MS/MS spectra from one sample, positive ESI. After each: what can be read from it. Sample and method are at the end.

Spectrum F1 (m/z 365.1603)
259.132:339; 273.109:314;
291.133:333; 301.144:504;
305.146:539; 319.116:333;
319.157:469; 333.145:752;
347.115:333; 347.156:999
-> Likely metal adduct ion. This scan alone may not settle the call. Estimated probability 0.68. tR 4.4 min.

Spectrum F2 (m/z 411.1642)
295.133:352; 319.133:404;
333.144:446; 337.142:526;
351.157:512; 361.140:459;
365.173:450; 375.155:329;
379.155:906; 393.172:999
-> Tentative composition C20H27O9+. This ion alone may not settle the call. tR 4.5 min.

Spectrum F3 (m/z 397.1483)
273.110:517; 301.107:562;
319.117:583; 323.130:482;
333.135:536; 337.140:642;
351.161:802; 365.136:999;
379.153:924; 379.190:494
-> Tentative composition C19H25O9+. This scan alone may not settle the call. tR 4.5 min.

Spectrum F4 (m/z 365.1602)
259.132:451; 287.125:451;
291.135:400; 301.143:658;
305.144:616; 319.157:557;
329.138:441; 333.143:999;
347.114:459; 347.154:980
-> Ion C19H25O7+, likely [M+H]+ of C19H24O7; structure open. tR 4.5 min.

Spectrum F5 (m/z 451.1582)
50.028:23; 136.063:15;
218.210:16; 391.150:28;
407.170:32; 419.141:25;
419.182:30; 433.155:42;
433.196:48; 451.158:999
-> Composition C22H27O10+; not identified further. This scan alone may not settle the call. tR 4.6 min.

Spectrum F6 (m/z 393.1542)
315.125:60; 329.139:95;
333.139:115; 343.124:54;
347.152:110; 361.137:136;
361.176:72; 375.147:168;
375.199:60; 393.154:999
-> Tentative composition C20H25O8+. tR 4.6 min.

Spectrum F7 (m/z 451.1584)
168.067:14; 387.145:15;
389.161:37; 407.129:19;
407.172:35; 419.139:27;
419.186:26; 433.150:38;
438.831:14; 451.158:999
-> Composition C22H27O10+; not identified further. This scan alone may not settle the call. tR 4.6 min.

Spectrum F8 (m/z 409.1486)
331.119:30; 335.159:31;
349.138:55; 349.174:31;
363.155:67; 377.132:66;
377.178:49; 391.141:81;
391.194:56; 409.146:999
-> Composition C20H25O9+; not identified further. This scan alone may not settle the call. tR 4.6 min.

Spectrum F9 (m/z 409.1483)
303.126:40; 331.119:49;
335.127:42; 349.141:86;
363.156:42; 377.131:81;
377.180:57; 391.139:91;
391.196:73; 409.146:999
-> Composition C20H25O9+; not identified further. This scan alone may not settle the call. tR 4.7 min.

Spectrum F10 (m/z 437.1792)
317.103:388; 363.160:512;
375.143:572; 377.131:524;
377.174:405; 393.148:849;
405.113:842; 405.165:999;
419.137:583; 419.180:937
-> Tentative composition C22H29O9+. This scan alone may not settle the call. tR 4.8 min.

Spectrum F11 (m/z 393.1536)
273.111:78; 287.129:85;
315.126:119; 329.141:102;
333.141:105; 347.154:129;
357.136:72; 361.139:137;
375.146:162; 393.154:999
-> Composition C20H25O8+; not identified further. This scan alone may not settle the call. tR 4.8 min.

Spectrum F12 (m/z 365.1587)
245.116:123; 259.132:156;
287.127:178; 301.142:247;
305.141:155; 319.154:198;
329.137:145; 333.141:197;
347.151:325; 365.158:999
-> Ion C19H25O7+, likely [M+H]+ of C19H24O7; structure open. Estimated probability 0.97. tR 4.8 min.
Fragment ions: 245.116 C15H17O3+ | 259.132 C16H19O3+ | 287.127 C17H19O4+ loss of C2H6O3 | 301.142 C18H21O4+ loss of CH2O2 + H2O | 319.154 C18H23O5+ loss of CH2O2 | 329.137 C19H21O5+ loss of 2 H2O | 365.158 C19H25O7+ precursor

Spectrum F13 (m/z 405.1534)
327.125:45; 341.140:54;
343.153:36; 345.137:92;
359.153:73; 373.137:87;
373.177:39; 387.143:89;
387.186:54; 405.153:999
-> Tentative composition C21H25O8+. tR 4.8 min.

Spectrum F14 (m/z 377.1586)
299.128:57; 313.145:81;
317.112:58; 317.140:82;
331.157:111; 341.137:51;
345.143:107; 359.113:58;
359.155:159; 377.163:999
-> Losses from the precursor: 2 H2O to 341.137. tR 4.8 min.

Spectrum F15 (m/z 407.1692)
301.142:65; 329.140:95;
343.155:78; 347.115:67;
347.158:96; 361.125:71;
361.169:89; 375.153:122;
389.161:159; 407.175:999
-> No confident match or formula. tR 4.8 min.

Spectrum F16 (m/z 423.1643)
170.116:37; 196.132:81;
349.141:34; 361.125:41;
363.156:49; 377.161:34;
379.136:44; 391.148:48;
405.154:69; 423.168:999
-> Losses from the precursor: H2O to 405.154. Small ions: 170.116 C9H16NO2+. tR 4.8 min.

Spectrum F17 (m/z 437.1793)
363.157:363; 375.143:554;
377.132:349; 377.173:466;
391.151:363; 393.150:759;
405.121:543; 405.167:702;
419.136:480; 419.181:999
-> Tentative composition C22H29O9+. This scan alone may not settle the call. tR 4.9 min.

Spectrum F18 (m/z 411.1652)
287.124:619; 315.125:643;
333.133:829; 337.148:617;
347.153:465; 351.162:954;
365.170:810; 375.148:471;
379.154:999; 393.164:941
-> Tentative composition C20H27O9+. This scan alone may not settle the call. tR 4.9 min.

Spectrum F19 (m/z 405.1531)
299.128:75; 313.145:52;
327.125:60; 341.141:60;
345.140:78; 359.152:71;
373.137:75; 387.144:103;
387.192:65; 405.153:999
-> Composition C21H25O8+; not identified further. This scan alone may not settle the call. tR 4.9 min.

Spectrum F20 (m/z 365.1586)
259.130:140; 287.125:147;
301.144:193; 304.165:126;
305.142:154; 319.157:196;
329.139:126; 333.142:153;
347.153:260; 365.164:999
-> Unknown. tR 5.0 min.

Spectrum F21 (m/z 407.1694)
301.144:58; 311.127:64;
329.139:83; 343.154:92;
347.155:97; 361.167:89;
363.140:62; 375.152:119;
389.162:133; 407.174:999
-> No confident match or formula. tR 5.0 min.

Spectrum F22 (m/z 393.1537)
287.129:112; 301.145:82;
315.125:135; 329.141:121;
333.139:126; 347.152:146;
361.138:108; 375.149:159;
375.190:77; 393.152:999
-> Composition C20H25O8+; not identified further. This scan alone may not settle the call. tR 5.0 min.

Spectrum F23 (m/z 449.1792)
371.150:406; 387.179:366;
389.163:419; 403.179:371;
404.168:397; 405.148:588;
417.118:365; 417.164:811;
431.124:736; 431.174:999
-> Tentative composition C23H29O9+. tR 5.0 min.

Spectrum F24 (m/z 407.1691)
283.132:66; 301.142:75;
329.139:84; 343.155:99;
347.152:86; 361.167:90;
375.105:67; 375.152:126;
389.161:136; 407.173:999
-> Unassigned. tR 5.1 min.

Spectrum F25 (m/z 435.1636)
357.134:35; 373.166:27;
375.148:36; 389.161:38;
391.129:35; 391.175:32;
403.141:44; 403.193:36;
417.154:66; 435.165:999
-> Composition C22H27O9+; not identified further. This scan alone may not settle the call. tR 5.1 min.

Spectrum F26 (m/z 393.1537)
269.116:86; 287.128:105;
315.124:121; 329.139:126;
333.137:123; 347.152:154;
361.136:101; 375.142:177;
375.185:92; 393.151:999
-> Composition C20H25O8+; not identified further. This scan alone may not settle the call. tR 5.1 min.

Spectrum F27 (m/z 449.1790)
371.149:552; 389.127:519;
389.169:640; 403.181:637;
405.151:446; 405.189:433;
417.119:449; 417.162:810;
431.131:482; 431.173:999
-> Tentative composition C23H29O9+. This scan alone may not settle the call. tR 5.1 min.

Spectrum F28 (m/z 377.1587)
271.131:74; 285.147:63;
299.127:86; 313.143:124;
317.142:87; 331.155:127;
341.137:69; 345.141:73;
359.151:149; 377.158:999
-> Ion C20H25O7+, likely [M+H]+ of C20H24O7; structure open. tR 5.1 min.

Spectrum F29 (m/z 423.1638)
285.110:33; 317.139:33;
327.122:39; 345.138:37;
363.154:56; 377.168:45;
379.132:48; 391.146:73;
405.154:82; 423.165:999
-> Tentative composition C21H27O9+. tR 5.1 min.

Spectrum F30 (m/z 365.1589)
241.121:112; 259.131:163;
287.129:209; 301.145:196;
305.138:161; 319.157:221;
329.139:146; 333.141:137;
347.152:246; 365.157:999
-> Ion C19H25O7+, likely [M+H]+ of C19H24O7; structure open. tR 5.1 min.

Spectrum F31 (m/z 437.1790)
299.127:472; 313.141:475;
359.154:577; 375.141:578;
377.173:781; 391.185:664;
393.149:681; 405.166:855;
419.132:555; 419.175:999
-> Tentative composition C22H29O9+. This scan alone may not settle the call. tR 5.1 min.

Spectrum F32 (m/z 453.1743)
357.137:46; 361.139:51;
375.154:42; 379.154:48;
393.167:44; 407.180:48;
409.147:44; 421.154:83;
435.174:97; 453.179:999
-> No annotation. tR 5.1 min.

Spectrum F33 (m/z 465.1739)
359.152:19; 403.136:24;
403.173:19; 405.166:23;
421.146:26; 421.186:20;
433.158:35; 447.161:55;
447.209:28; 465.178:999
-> Losses from the precursor: H2O to 447.161. tR 5.2 min.

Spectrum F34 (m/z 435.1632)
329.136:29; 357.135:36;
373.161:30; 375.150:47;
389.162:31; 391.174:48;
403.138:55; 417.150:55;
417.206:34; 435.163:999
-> Composition C22H27O9+; not identified further. This scan alone may not settle the call. tR 5.2 min.

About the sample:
Source given for the study: environmental samples
MS platform: Q Exactive
Material: deep seawater dissolved organic matter
Setting: California Current Ecosystem, deep water (>500 m)
Title: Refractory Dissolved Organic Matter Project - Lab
